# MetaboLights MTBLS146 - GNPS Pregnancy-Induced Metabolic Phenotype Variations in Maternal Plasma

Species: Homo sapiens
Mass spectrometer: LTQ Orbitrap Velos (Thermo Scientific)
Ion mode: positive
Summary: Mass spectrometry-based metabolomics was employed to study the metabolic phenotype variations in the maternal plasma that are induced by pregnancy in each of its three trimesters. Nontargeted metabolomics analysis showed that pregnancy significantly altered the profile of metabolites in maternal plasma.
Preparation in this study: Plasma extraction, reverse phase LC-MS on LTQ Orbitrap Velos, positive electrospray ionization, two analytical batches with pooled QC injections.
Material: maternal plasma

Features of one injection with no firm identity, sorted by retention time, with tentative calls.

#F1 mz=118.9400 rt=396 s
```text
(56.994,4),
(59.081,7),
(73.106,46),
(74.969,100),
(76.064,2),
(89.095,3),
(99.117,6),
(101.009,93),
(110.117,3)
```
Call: Reads as inorganic or metal-containing ion. A better scan would help confirm this. Estimated probability 0.78.

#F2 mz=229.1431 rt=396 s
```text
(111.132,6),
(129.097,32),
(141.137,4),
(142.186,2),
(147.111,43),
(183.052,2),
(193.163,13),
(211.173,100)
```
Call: Tentative composition C12H21O4+. A better scan would help confirm this. Much of the strong signal is not assigned to this ion.

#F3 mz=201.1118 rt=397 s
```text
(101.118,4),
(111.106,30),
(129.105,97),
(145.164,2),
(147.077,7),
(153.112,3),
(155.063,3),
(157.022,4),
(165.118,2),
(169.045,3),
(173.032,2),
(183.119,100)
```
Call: Tentative composition C10H17O4+. A better scan would help confirm this. Much of the strong signal is not assigned to this ion.
